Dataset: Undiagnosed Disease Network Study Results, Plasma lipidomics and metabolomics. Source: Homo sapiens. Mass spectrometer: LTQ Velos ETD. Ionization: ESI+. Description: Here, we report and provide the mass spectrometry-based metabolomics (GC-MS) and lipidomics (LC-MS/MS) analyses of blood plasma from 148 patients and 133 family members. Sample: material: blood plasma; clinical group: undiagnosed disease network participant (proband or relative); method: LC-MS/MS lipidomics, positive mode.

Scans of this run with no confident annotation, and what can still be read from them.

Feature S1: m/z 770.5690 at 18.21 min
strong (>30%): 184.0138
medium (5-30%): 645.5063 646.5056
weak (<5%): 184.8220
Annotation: Best ion formula, uncertain: C43H81NO8P+. Class: Glycerophospholipids. Confidence 0.73.

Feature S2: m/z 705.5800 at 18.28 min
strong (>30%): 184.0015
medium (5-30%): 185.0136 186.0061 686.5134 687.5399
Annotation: Best ion formula, uncertain: C40H82O7P+. This scan alone may not settle the call.

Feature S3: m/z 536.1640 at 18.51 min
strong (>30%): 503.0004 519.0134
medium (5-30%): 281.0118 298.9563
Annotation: Likely siloxane background ion. This scan alone may not settle the call. Confidence 0.93.

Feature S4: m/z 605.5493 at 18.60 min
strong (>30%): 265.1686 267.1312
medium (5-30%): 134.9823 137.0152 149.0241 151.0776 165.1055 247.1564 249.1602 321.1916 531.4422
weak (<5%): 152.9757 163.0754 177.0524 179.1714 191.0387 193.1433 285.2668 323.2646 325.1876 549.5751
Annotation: Composition C39H73O4+; not identified further. This scan alone may not settle the call. Much of the strong signal is not assigned to this ion.

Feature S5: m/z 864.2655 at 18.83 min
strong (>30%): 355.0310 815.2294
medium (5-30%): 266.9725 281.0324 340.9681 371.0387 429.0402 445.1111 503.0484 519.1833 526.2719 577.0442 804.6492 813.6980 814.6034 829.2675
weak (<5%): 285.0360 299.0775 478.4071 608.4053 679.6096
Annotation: Likely siloxane background ion. This scan alone may not settle the call. Confidence 0.93.

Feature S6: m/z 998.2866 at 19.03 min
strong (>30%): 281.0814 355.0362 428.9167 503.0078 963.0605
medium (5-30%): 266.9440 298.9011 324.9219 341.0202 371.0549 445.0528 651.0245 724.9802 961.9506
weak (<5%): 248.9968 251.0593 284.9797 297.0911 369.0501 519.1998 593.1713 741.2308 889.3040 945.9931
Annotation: Likely siloxane background ion. This scan alone may not settle the call. Confidence 0.93.

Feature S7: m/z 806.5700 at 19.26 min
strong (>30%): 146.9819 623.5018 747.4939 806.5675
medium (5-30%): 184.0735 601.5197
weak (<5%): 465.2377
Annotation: Likely the lipid PC 36:3 (C44H82NO8P, [M+Na]+). Confidence 0.84.
Peak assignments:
  146.9819: C2H5NaO4P+
  601.5197: C39H69O4+
  747.4939: C41H73NaO8P+
  806.5675: C44H82NNaO8P+ precursor

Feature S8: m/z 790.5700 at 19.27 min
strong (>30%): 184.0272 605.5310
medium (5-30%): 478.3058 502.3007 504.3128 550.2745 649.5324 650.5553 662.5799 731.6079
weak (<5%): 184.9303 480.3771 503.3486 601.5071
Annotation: Best ion formula, uncertain: C46H81NO7P+. This scan alone may not settle the call.

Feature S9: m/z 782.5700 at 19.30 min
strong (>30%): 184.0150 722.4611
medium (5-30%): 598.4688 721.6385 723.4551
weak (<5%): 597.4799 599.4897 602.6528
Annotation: Best ion formula, uncertain: C44H81NO8P+. This scan alone may not settle the call.

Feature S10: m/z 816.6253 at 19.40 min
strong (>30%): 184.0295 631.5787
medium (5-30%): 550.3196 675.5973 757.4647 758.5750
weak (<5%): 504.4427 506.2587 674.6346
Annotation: Best ion formula, uncertain: C47H88NNaO6P+. Another ion of the same compound would help confirm this. Confidence 0.59.

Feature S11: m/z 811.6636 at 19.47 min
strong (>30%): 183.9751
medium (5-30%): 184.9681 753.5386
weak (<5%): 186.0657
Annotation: Best ion formula, uncertain: C47H92N2O6P+. This scan alone may not settle the call.

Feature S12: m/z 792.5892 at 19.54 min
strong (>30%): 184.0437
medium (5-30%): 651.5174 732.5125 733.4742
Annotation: Best ion formula, uncertain: C46H83NO7P+. Class: Glycerophospholipids. Confidence 0.75.

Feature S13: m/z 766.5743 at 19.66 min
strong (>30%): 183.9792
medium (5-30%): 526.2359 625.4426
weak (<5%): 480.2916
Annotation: A weak lead: PC 36:3, C44H82NO8P, [M+H-H2O]+. Confidence 0.64.

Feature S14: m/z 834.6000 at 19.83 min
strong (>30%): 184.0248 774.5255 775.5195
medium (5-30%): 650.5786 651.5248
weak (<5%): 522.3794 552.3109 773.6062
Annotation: Best ion formula, uncertain: C48H85NO8P+. This scan alone may not settle the call.

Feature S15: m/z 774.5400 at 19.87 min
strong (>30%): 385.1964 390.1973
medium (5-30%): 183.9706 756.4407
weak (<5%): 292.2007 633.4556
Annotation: Composition C45H77NO7P+; not identified further. Class: Glycerophospholipids. This scan alone may not settle the call. Confidence 0.97.
Peak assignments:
  385.1964: C30H25+

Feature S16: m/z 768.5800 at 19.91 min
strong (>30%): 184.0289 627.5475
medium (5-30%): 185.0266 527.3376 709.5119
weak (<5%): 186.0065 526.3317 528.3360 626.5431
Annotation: A weak lead: PC 36:3, C44H82NO8P, [M+H-H2O]+. The selected precursor is its M+2 isotope peak. Confidence 0.62.
